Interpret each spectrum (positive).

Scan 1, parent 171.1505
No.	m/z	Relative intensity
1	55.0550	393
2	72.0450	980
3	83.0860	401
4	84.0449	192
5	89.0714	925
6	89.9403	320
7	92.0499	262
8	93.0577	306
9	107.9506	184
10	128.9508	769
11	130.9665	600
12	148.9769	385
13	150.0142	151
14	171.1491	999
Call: By mass alone: 89.0714 C3H9N2O+, 84.0449 C4H6NO+, 83.0860 C6H11+, 72.0450 C3H6NO+, 55.0550 C4H7+. Retention time: 2.4 min.

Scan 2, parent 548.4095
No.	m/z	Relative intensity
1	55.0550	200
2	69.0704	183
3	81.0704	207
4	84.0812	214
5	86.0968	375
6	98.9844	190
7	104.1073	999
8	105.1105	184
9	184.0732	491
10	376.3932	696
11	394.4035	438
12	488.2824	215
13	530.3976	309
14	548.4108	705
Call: Likely formula C29H58NO6P ([M+H]+, ion C29H59NO6P+). Likely class: Glycerophospholipids. Estimated probability 0.88. Retention time: 3.4 min.
Peaks: 55.0550 = C4H7+ | 69.0704 = C5H9+ | 81.0704 = C6H9+ | 84.0812 = C5H10N+ | 86.0968 = C5H12N+ | 98.9844 = H4O4P+ | 104.1073 = C5H14NO+ | 184.0732 = C5H15NO4P+ | 376.3932 = C26H50N+ | 394.4035 = C26H52NO+ | 530.3976 = C29H57NO5P+ loss of H2O | 548.4108 = C29H59NO6P+ (precursor)

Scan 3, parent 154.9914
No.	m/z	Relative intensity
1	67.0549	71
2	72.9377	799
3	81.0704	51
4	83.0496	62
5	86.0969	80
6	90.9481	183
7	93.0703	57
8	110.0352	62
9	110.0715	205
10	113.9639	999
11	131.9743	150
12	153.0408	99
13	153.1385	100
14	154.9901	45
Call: Probably not a sample metabolite as such: iron adduct ion, FeC4H7N2O+. Estimated probability 0.94. Retention time: 2.3 min.

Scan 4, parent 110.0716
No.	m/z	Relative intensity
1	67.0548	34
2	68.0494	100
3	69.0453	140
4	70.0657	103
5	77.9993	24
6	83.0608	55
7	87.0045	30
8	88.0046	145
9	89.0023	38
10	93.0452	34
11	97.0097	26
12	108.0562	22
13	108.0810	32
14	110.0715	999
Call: Composition C5H8N3+; not identified further. Retention time: 3.7 min.

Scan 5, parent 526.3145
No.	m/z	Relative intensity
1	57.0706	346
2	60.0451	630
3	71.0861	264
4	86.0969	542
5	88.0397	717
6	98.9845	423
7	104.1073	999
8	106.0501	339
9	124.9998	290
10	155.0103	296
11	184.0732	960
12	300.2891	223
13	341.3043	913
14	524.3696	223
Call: A weak lead: LPS 18:0, C24H48NO9P, [M+H]+. Estimated probability 0.89. Retention time: 3.7 min.
Peaks: 57.0706 = C4H9+ | 60.0451 = C2H6NO+ | 71.0861 = C5H11+ | 86.0969 = C5H12N+ | 88.0397 = C3H6NO2+ | 98.9845 = H4O4P+ | 104.1073 = C5H14NO+ | 106.0501 = C3H8NO3+ | 124.9998 = C2H6O4P+ | 155.0103 = C3H8O5P+ | 184.0732 = C5H15NO4P+ | 300.2891 = C18H38NO2+ | 341.3043 = C21H41O3+

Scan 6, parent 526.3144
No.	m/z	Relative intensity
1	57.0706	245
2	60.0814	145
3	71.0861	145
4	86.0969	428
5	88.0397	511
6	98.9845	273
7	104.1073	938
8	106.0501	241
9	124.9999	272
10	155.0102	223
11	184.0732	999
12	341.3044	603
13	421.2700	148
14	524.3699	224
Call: A weak lead: LPS 18:0, C24H48NO9P, [M+H]+. Estimated probability 0.68. Retention time: 3.3 min.
Peaks: 57.0706 = C4H9+ | 60.0814 = C3H10N+ | 71.0861 = C5H11+ | 86.0969 = C5H12N+ | 88.0397 = C3H6NO2+ | 98.9845 = H4O4P+ | 104.1073 = C5H14NO+ | 106.0501 = C3H8NO3+ | 124.9999 = C2H6O4P+ | 155.0102 = C3H8O5P+ | 184.0732 = C5H15NO4P+ | 341.3044 = C21H41O3+

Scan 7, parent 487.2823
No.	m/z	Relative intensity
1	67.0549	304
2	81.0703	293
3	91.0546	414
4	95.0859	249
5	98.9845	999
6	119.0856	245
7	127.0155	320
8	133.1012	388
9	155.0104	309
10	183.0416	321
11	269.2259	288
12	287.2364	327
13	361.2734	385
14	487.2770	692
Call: By mass alone: 133.1012 C10H13+, 119.0856 C9H11+, 95.0859 C7H11+, 91.0546 C7H7+, 81.0703 C6H9+, 67.0549 C5H7+. Tentative formulas, best first: C23H45NaO7P+, score 0.18. Retention time: 3.3 min.

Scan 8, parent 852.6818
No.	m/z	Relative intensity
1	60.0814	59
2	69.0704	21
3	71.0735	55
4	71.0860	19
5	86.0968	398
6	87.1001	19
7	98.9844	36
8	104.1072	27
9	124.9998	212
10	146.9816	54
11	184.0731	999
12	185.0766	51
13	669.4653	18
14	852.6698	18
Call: A weak lead: PC O-42:4, C50H94NO7P, [M+H]+. Estimated probability 0.68. Retention time: 3.4 min.
Peaks: 60.0814 = C3H10N+ | 86.0968 = C5H12N+ | 124.9998 = C2H6O4P+ | 184.0731 = C5H15NO4P+

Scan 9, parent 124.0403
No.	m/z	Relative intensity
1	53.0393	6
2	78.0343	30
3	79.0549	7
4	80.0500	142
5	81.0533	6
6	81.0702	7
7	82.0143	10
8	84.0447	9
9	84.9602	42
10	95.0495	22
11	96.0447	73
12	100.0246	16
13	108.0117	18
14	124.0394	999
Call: Likely nicotinic acid, O=C(O)c1cccnc1 or a close isomer (C6H5NO2, [M+H]+). Likely class: Pyridines and derivatives. Estimated probability 0.70. Retention time: 2.2 min.
Peaks: 53.0393 = C4H5+ loss of C2HNO2 | 78.0343 = C5H4N+ loss of CH2O2 | 80.0500 = C5H6N+ loss of CO2 | 96.0447 = C5H6NO+ loss of CO | 124.0394 = C6H6NO2+ (precursor)
Chance of each structure for C6H5NO2 [M+H]+: nicotinic acid, O=C(O)c1cccnc1: 45% | something else: 55%

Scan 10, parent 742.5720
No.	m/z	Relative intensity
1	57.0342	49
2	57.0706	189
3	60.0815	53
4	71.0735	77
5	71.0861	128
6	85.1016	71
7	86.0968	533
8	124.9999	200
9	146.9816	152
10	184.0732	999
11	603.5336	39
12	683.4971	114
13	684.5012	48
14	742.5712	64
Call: Tentative composition C40H82NNaO7P+. Estimated probability 0.53. Retention time: 3.3 min.
Peaks: 57.0342 = C3H5O+ | 57.0706 = C4H9+ | 60.0815 = C3H10N+ | 71.0861 = C5H11+ | 85.1016 = C6H13+ | 86.0968 = C5H12N+ | 146.9816 = C2H5NaO4P+ | 683.4971 = C37H73NaO7P+ loss of C3H9N | 742.5712 = C40H82NNaO7P+ (precursor)

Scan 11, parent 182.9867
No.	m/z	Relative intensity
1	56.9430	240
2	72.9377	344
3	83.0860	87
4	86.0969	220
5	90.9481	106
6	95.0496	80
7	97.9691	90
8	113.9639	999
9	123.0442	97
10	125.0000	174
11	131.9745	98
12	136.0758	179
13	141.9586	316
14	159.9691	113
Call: Reads as inorganic or metal-containing ion. Estimated probability 0.80. Retention time: 2.4 min.

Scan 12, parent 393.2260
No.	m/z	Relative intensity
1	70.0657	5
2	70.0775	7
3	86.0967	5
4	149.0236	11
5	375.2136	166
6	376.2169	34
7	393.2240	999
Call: [M+Na]+ of C20H34O6; best candidate, uncertain: 6-keto-PGF1a, CCCCCC(O)C=CC1C(O)CC(O)C1CC(=O)CCCCC(=O)O. Likely class: Fatty Acyls. Estimated probability 0.64. Retention time: 2.5 min.
Peaks: 149.0236 = C8H5O3+ | 375.2136 = C20H32NaO5+ loss of H2O | 393.2240 = C20H34NaO6+ (precursor)
Chance of each structure for C20H34O6 [M+Na]+: 6-keto-PGF1a, CCCCCC(O)C=CC1C(O)CC(O)C1CC(=O)CCCCC(=O)O: 64% | TXB2, CCCCCC(O)C=CC1OC(O)CC(O)C1CC=CCCCC(=O)O: 12% | 19R-Hydroxy-PGE1, CC(O)CCCC(O)C=CC1C(O)CC(=O)C1CCCCCCC(=O)O: 6% | something else: 18%

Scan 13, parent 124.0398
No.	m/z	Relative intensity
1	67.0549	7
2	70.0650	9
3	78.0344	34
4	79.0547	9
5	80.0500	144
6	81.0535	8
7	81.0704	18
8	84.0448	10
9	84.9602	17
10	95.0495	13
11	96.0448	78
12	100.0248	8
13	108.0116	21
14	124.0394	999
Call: [M+H]+ of C6H5NO2; best candidate, uncertain: nicotinic acid, O=C(O)c1cccnc1. Likely class: Pyridines and derivatives. Estimated probability 0.66. Retention time: 2.6 min.
Peaks: 78.0344 = C5H4N+ loss of CH2O2 | 80.0500 = C5H6N+ loss of CO2 | 96.0448 = C5H6NO+ loss of CO | 124.0394 = C6H6NO2+ (precursor)
Chance of each structure for C6H5NO2 [M+H]+: nicotinic acid, O=C(O)c1cccnc1: 66% | something else: 34%

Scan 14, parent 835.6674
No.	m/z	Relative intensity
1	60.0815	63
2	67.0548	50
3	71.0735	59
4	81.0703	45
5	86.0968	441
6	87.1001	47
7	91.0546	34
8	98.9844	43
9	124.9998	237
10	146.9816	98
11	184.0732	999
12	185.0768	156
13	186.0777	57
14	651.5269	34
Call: Tentative composition C47H93N2NaO6P+. Estimated probability 0.60. Retention time: 3.8 min.
Peaks: 60.0815 = C3H10N+ | 67.0548 = C5H7+ | 81.0703 = C6H9+ | 86.0968 = C5H12N+ | 146.9816 = C2H5NaO4P+

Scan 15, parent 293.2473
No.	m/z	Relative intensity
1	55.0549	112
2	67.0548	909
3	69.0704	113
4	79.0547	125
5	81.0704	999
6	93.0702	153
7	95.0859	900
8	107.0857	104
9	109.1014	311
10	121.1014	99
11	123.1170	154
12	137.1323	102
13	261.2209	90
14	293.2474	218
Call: A weak lead: FA 18:3 methyl ester, C19H32O2, [M+H]+. Estimated probability 0.59. Retention time: 3.2 min.
Peaks: 55.0549 = C4H7+ | 67.0548 = C5H7+ | 69.0704 = C5H9+ | 79.0547 = C6H7+ | 81.0704 = C6H9+ | 93.0702 = C7H9+ | 95.0859 = C7H11+ | 107.0857 = C8H11+ | 109.1014 = C8H13+ | 121.1014 = C9H13+ | 123.1170 = C9H15+ | 137.1323 = C10H17+ | 261.2209 = C18H29O+ loss of CH4O | 293.2474 = C19H33O2+ (precursor)

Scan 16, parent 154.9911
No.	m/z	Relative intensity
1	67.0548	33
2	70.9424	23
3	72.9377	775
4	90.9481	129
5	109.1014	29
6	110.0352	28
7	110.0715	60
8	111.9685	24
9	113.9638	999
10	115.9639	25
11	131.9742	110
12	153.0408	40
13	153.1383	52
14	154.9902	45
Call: Reads as inorganic or metal-containing ion. Estimated probability 0.80. Retention time: 2.5 min.

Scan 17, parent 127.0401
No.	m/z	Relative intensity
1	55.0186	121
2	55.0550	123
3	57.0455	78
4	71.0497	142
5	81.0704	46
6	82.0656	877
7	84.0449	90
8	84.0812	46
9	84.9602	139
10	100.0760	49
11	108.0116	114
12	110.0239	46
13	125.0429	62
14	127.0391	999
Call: By mass alone: 71.0497 C4H7O+, 57.0455 C2H5N2+, 55.0550 C4H7+, 55.0186 C3H3O+. Retention time: 2.3 min.

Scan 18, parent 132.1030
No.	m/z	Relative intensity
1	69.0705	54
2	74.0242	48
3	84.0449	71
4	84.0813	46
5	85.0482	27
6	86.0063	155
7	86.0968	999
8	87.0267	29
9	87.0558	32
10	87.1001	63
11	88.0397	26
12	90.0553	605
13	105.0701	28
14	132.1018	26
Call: [M+H]+ of C6H13NO2; a weak lead is Leucine, CC(C)CC(N)C(=O)O or something close to it. Likely class: Carboxylic acids and derivatives. Estimated probability 0.64. Retention time: 2.4 min.
Peaks: 69.0705 = C5H9+ loss of CH5NO2 | 74.0242 = C2H4NO2+ loss of C4H10 | 84.0449 = C4H6NO+ loss of C2H8O | 84.0813 = C5H10N+ loss of CH4O2 | 86.0968 = C5H12N+ loss of CH2O2 | 90.0553 = C3H8NO2+ loss of C3H6 | 132.1018 = C6H14NO2+ (precursor)
Chance of each structure for C6H13NO2 [M+H]+: Leucine, CC(C)CC(N)C(=O)O: 64% | Isoleucine, CCC(C)C(N)C(=O)O: 5% | something else: 31%

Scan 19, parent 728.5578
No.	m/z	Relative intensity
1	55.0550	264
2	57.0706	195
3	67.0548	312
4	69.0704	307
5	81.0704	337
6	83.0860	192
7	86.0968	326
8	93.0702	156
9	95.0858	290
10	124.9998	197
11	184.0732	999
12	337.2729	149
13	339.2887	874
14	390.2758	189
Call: Tentative composition C41H79NO7P+. Likely class: Glycerophospholipids. A better scan would help confirm this. Estimated probability 0.88. Retention time: 3.6 min.
Peaks: 55.0550 = C4H7+ | 57.0706 = C4H9+ | 67.0548 = C5H7+ | 69.0704 = C5H9+ | 81.0704 = C6H9+ | 83.0860 = C6H11+ | 86.0968 = C5H12N+ | 93.0702 = C7H9+ | 95.0858 = C7H11+ | 124.9998 = C2H6O4P+ | 184.0732 = C5H15NO4P+ | 337.2729 = C21H37O3+ | 339.2887 = C21H39O3+ | 390.2758 = C20H41NO4P+

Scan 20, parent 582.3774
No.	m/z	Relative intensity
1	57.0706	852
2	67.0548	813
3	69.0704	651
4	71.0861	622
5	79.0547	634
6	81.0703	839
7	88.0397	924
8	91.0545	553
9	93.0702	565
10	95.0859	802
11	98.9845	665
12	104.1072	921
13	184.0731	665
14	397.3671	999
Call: Likely formula C28H56NO9P ([M+H]+, ion C28H57NO9P+). Likely class: Glycerophospholipids. Estimated probability 0.94. Retention time: 3.8 min.
Peaks: 57.0706 = C4H9+ | 67.0548 = C5H7+ | 69.0704 = C5H9+ | 71.0861 = C5H11+ | 79.0547 = C6H7+ | 81.0703 = C6H9+ | 88.0397 = C3H6NO2+ | 91.0545 = C7H7+ | 93.0702 = C7H9+ | 95.0859 = C7H11+ | 98.9845 = H4O4P+ | 104.1072 = C5H14NO+ | 184.0731 = C5H15NO4P+ | 397.3671 = C25H49O3+

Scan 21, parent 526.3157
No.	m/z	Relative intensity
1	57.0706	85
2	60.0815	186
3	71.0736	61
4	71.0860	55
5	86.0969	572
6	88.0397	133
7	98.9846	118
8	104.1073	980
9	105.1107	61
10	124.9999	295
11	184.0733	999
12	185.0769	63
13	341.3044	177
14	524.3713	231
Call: A weak lead: LPS 18:0, C24H48NO9P, [M+H]+. Estimated probability 0.68. Retention time: 3.1 min.
Peaks: 57.0706 = C4H9+ | 60.0815 = C3H10N+ | 71.0860 = C5H11+ | 86.0969 = C5H12N+ | 88.0397 = C3H6NO2+ | 98.9846 = H4O4P+ | 104.1073 = C5H14NO+ | 124.9999 = C2H6O4P+ | 184.0733 = C5H15NO4P+ | 341.3044 = C21H41O3+

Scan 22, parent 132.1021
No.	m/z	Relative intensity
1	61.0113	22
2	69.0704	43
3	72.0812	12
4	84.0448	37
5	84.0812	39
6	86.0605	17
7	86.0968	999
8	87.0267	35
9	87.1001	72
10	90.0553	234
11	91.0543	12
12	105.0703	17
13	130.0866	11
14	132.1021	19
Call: [M+H]+ of C6H13NO2; a weak lead is Leucine, CC(C)CC(N)C(=O)O or something close to it. Likely class: Carboxylic acids and derivatives. Estimated probability 0.65. Retention time: 3.7 min.
Peaks: 69.0704 = C5H9+ loss of CH5NO2 | 86.0968 = C5H12N+ loss of CH2O2 | 90.0553 = C3H8NO2+ loss of C3H6 | 132.1021 = C6H14NO2+ (precursor)
Chance of each structure for C6H13NO2 [M+H]+: Leucine, CC(C)CC(N)C(=O)O: 65% | Isoleucine, CCC(C)C(N)C(=O)O: 5% | something else: 30%

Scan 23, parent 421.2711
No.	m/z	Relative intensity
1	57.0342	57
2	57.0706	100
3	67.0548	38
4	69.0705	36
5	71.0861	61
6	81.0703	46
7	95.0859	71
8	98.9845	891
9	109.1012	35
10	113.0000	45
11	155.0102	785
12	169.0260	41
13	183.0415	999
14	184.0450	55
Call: Tentative composition C21H42O6P+. Estimated probability 0.58. Retention time: 3.6 min.
Peaks: 57.0342 = C3H5O+ | 57.0706 = C4H9+ | 71.0861 = C5H11+ | 81.0703 = C6H9+ | 95.0859 = C7H11+ | 98.9845 = H4O4P+ | 113.0000 = CH6O4P+ | 155.0102 = C3H8O5P+ | 169.0260 = C4H10O5P+ | 183.0415 = C5H12O5P+

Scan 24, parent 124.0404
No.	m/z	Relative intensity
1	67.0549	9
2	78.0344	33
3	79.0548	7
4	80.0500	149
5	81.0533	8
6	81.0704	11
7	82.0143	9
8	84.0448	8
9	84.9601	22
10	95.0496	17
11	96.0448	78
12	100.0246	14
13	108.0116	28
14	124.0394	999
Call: Mass differences fit CO to 96.0448, CO2 to 80.0500, CH2O2 to 78.0344. By mass alone: 96.0448 C5H6NO+, 84.0448 C4H6NO+, 80.0500 C5H6N+, 78.0344 C5H4N+. Retention time: 2.4 min.

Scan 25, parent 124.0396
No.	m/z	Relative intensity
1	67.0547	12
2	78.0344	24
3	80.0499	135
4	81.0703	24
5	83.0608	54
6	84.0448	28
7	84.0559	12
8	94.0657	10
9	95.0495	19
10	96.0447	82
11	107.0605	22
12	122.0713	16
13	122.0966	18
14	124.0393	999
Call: [M+H]+ of C6H5NO2, probably nicotinic acid, O=C(O)c1cccnc1. Likely class: Pyridines and derivatives. A better scan would help confirm this. Estimated probability 0.70. Retention time: 3.4 min.
Peaks: 78.0344 = C5H4N+ loss of CH2O2 | 80.0499 = C5H6N+ loss of CO2 | 96.0447 = C5H6NO+ loss of CO | 124.0393 = C6H6NO2+ (precursor)
Chance of each structure for C6H5NO2 [M+H]+: nicotinic acid, O=C(O)c1cccnc1: 70% | Isonicotinic acid, O=C(O)c1ccncc1: 7% | 1,4-dihydrofuro[3,4-b]pyrrol-6-one, O=C1OCc2cc[nH]c21: 3% | something else: 20%

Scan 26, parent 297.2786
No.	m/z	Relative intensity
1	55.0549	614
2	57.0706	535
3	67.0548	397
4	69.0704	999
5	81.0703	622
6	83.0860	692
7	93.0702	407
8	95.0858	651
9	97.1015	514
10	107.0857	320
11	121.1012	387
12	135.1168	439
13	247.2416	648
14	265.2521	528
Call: A weak lead: FA 18:1 methyl ester, C19H36O2, [M+H]+. Estimated probability 0.65. Retention time: 3.6 min.
Peaks: 55.0549 = C4H7+ | 57.0706 = C4H9+ | 67.0548 = C5H7+ | 69.0704 = C5H9+ | 81.0703 = C6H9+ | 83.0860 = C6H11+ | 93.0702 = C7H9+ | 95.0858 = C7H11+ | 97.1015 = C7H13+ | 107.0857 = C8H11+ | 121.1012 = C9H13+ | 135.1168 = C10H15+ | 247.2416 = C18H31+ loss of CH6O2 | 265.2521 = C18H33O+ loss of CH4O

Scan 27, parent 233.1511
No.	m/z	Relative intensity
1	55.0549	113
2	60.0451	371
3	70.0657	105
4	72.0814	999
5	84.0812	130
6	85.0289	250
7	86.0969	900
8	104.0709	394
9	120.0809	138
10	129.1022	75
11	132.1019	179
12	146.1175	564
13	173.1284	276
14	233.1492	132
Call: Composition C10H21N2O4+; not identified further. A better scan would help confirm this. Estimated probability 0.92. Retention time: 2.2 min.
Peaks: 55.0549 = C4H7+ | 60.0451 = C2H6NO+ | 70.0657 = C4H8N+ | 72.0814 = C4H10N+ | 84.0812 = C5H10N+ | 85.0289 = C4H5O2+ | 86.0969 = C5H12N+ | 104.0709 = C4H10NO2+ | 120.0809 = C8H10N+ | 129.1022 = C6H13N2O+ | 132.1019 = C6H14NO2+ | 146.1175 = C7H16NO2+ loss of C3H5NO2 | 173.1284 = C8H17N2O2+ loss of C2H4O2 | 233.1492 = C10H21N2O4+ (precursor)

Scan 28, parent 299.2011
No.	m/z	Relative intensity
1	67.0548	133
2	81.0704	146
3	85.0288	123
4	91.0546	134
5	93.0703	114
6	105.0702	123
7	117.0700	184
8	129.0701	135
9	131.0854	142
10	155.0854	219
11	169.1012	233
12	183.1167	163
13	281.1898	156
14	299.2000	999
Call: By mass alone: 169.1012 C13H13+, 155.0854 C12H11+, 131.0854 C10H11+, 129.0701 C10H9+, 117.0700 C9H9+, 105.0702 C8H9+, 93.0703 C7H9+, 91.0546 C7H7+, 85.0288 C4H5O2+, 81.0704 C6H9+, 67.0548 C5H7+. Retention time: 2.6 min.

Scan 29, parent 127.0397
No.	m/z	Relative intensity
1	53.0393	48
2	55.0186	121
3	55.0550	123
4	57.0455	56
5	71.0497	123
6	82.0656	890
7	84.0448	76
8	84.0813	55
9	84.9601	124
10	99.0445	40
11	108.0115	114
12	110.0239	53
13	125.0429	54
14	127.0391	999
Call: Composition C6H7O3+; not identified further. A better scan would help confirm this. Retention time: 2.5 min.

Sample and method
Sample origin: Mus musculus
Acquired on: Q Exactive Plus
Sample metadata: treatment: none (uninfected); intestine segment position: B; time: 10 days of treatment; health: uninfected; material: large intestine tissue
Data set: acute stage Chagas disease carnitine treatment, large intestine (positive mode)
